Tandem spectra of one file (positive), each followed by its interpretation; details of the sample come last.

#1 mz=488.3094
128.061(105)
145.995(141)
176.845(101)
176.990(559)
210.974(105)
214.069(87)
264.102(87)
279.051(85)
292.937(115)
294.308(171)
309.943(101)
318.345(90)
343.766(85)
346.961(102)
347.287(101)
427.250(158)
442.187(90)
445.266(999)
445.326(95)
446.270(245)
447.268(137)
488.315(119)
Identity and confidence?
Likely the lipid LPE O-18:1 (C23H48NO6P, [M+Na]+). Eluted at 580 s.

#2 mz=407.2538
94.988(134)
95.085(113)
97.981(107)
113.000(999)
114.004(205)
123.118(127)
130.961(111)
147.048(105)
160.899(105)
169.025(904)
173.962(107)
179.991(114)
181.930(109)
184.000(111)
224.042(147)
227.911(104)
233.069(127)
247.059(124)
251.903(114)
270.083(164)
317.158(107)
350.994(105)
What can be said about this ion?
Fragments with one fitting formula: 95.085 C7H11+. Eluted at 587 s.

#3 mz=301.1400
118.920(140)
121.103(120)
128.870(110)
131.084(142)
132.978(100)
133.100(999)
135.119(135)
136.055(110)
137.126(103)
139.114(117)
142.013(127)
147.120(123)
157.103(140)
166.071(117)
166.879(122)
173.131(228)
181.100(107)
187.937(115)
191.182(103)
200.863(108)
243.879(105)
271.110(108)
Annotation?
Tentative composition C16H22NaO4+. Much of the strong signal is not assigned to this ion. Eluted at 591 s.

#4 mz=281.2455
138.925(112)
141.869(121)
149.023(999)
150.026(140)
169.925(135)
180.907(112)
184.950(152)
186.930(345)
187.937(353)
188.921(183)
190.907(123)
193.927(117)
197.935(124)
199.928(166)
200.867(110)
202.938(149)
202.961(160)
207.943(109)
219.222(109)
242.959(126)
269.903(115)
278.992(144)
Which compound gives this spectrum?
Tentative composition C18H33O2+. A better scan would help confirm this. Much of the strong signal is not assigned to this ion. Eluted at 599 s.

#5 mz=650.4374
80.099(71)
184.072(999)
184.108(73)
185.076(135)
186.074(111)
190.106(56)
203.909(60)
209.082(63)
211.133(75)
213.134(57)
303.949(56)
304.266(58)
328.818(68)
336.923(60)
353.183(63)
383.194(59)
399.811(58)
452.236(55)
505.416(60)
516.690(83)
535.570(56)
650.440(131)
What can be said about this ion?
Likely the lipid PC 25:1;O (C33H64NO9P, [M+H]+). Estimated probability 0.76. Eluted at 601 s.
Annotated peaks: 650.440 precursor; 190.106 C8H16NO4+; 184.072 C5H15NO4P+

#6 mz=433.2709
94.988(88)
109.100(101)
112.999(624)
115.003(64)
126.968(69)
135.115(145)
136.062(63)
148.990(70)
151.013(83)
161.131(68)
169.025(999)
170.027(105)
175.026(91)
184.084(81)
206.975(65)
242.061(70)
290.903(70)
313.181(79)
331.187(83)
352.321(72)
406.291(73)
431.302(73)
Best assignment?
Tentative composition C22H42O6P+. Estimated probability 0.76. Eluted at 605 s.
Annotated peaks: 169.025 C4H10O5P+; 161.131 C12H17+; 112.999 CH6O4P+; 94.988 CH4O3P+
Ranked candidates for C22H41O6P [M+H]+: CCCCCCCCC=CCCCCCCCC(=O)OCC1COP(=O)(OC)O1: 0.16; CCCCCCCCC=CCCCCCCCC(=O)OC1COP(=O)(O)CC1O: 0.07; CCCCCCCCC=CCCCCCCCC(=O)OC1CP(=O)(O)OCC1O: 0.04; other: 0.73

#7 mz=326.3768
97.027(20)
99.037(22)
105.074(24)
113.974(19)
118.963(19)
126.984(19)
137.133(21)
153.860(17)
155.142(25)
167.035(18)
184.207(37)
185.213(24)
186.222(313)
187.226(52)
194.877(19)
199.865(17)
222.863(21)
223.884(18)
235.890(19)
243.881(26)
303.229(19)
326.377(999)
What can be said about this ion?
[M]+ of C22H48N; a weak lead is Didecyl-dimethylammonium, CCCCCCCCCC[N+](C)(C)CCCCCCCCCC or something close to it. Likely class: Organonitrogen compounds. Estimated probability 0.58. Eluted at 607 s.
Annotated peaks: 326.377 precursor; 186.222 C12H28N+ (loss of C10H20)
Ranked candidates for C22H48N [M]+: Didecyl-dimethylammonium, CCCCCCCCCC[N+](C)(C)CCCCCCCCCC: 0.58; other: 0.42

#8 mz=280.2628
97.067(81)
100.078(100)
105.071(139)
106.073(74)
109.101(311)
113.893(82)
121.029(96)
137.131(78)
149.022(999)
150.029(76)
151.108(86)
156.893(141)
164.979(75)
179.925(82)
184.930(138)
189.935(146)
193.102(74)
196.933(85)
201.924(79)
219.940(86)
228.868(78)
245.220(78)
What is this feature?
Tentative composition C18H34NO+. Much of the strong signal is not assigned to this ion. Eluted at 609 s.

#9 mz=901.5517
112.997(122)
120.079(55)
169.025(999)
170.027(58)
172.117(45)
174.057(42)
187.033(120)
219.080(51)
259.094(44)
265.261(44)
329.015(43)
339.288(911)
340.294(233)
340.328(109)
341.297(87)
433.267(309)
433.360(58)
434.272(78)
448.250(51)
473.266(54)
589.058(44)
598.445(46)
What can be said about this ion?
Tentative composition C44H87O14P2+. This ion alone may not settle the call. Estimated probability 0.78. Eluted at 610 s.
Annotated peaks: 339.288 C21H39O3+; 259.094 C8H20O7P+; 219.080 C16H11O+; 169.025 C4H10O5P+

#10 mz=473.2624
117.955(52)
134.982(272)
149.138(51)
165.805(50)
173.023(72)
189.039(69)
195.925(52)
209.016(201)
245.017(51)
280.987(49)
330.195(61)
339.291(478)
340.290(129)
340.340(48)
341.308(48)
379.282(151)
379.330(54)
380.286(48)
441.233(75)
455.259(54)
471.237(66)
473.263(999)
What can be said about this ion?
The ion is C22H43NaO7P+. Eluted at 611 s.

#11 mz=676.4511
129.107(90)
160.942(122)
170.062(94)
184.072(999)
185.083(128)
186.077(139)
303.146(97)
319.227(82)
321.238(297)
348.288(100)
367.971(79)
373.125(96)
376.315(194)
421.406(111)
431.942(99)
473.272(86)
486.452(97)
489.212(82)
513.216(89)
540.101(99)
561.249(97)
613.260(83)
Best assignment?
A weak lead: PS 29:0, C35H68NO10P, [M+H-H2O]+. Estimated probability 0.59. Eluted at 614 s.
Annotated peaks: 486.452 C29H60NO4+ (loss of C6H7O5P); 348.288 C22H38NO2+; 319.227 C20H31O3+; 185.083 C12H11NO+•; 184.072 C5H15NO4P+

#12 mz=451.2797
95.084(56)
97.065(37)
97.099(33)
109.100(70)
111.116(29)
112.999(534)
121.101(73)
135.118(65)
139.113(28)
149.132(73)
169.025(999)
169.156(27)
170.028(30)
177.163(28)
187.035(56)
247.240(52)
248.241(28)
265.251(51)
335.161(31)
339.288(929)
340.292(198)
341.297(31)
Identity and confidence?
[M+H]+ of C22H43O7P; a weak lead is CCCCCCCCC=CCCCCCCCC(=O)OCC(O)COP(=O)(O)OC or something close to it. Likely class: Glycerophospholipids. Estimated probability 0.53. Eluted at 615 s.
Annotated peaks: 339.288 C21H39O3+ (loss of CH5O4P); 265.251 C18H33O+ (loss of C4H11O6P); 247.240 C18H31+; 187.035 C4H12O6P+; 169.025 C4H10O5P+; 149.132 C11H17+; 121.101 C9H13+; 112.999 CH6O4P+; 109.100 C8H13+; 95.084 C7H11+
Ranked candidates for C22H43O7P [M+H]+: CCCCCCCCC=CCCCCCCCC(=O)OCC(O)COP(=O)(O)OC: 0.53; CCCCCCCCC=CCCCCCCCC(=O)OC(CO)COP(=O)(O)OC: 0.08; other: 0.39

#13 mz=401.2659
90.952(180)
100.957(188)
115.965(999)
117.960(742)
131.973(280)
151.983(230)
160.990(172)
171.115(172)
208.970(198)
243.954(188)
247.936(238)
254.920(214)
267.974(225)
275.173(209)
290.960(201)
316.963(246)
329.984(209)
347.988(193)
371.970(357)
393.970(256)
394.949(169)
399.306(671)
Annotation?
Tentative composition C23H38NaO4+. This ion alone may not settle the call. Much of the strong signal is not assigned to this ion. Eluted at 616 s.

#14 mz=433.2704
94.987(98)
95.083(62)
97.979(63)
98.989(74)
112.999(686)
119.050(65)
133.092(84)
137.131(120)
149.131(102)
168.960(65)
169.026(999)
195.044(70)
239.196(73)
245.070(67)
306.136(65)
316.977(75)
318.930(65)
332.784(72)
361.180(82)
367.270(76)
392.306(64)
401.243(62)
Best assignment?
Tentative composition C22H42O6P+. Estimated probability 0.54. Eluted at 637 s.
Annotated peaks: 401.243 C21H38O5P+ (loss of CH4O); 169.026 C4H10O5P+; 112.999 CH6O4P+

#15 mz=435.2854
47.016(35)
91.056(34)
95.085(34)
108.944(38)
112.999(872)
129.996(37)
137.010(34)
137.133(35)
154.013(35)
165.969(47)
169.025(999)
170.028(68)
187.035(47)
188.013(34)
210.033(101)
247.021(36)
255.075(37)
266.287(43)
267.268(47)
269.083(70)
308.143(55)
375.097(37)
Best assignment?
Tentative composition C22H44O6P+. A better scan would help confirm this. Estimated probability 0.75. Eluted at 642 s.
Annotated peaks: 267.268 C18H35O+ (loss of C4H9O5P); 169.025 C4H10O5P+; 112.999 CH6O4P+

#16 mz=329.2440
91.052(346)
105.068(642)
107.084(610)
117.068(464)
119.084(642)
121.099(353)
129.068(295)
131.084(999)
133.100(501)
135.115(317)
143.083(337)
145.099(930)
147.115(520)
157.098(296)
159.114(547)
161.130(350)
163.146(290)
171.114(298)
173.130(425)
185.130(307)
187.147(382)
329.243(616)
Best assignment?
Tentative composition C20H34NaO2+. A better scan would help confirm this. Estimated probability 0.79. Eluted at 653 s.
Annotated peaks: 329.243 precursor; 187.147 C14H19+ (loss of C6H15NaO2); 119.084 C9H11+

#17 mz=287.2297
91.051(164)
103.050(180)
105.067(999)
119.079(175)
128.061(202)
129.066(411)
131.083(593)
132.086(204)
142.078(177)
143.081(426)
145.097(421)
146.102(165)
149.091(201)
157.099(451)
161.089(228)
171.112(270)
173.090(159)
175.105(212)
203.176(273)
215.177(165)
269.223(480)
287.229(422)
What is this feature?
No confident match or formula. Eluted at 657 s.

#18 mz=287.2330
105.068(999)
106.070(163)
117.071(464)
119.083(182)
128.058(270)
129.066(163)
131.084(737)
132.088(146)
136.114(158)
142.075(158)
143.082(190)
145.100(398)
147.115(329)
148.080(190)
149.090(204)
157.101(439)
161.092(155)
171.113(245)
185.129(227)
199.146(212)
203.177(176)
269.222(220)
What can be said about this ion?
Tentative composition C18H32NaO+. This ion alone may not settle the call. Eluted at 658 s.

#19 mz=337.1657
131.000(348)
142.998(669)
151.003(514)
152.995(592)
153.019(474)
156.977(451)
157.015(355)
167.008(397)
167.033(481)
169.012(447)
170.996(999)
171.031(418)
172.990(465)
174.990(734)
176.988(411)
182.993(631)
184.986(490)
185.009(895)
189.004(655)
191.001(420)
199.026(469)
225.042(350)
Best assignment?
Reads as metal adduct ion. Estimated probability 0.62. Eluted at 660 s.

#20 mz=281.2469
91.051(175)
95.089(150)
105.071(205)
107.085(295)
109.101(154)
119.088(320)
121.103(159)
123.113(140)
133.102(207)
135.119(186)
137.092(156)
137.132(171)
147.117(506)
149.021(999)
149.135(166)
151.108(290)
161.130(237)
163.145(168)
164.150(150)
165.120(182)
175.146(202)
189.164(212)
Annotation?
The ion is C18H33O2+. Much of the strong signal is not assigned to this ion. Eluted at 662 s.

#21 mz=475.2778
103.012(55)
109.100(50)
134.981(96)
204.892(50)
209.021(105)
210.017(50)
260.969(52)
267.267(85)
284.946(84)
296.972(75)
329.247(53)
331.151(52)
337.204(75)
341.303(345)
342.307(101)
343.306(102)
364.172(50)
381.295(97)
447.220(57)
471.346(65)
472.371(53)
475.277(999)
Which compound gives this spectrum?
Tentative composition C22H45NaO7P+. Eluted at 662 s.

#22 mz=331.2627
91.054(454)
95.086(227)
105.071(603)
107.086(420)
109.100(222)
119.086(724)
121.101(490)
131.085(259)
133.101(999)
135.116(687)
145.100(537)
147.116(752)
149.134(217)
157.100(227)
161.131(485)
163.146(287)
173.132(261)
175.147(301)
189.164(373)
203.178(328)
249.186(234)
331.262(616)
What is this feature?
Likely formula C22H34O2 ([M+H]+, ion C22H35O2+). Likely class: Fatty Acyls. Estimated probability 0.76. Eluted at 669 s.
Annotated peaks: 331.262 precursor; 203.178 C15H23+ (loss of C7H12O2); 189.164 C14H21+ (loss of C8H14O2); 175.147 C13H19+ (loss of C9H16O2); 173.132 C13H17+ (loss of C9H18O2); 161.131 C12H17+ (loss of C10H18O2); 157.100 C12H13+ (loss of C10H22O2); 147.116 C11H15+ (loss of C11H20O2); 145.100 C11H13+ (loss of C11H22O2); 135.116 C10H15+ (loss of C12H20O2); 133.101 C10H13+ (loss of C12H22O2); 131.085 C10H11+; 121.101 C9H13+; 119.086 C9H11+; 109.100 C8H13+; 107.086 C8H11+; 95.086 C7H11+; 91.054 C7H7+

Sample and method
Sample origin: Homo sapiens
Instrument: maXis
Method: aqueous extract, maXis
Material: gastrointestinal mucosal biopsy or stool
Study: Human dataset
MassIVE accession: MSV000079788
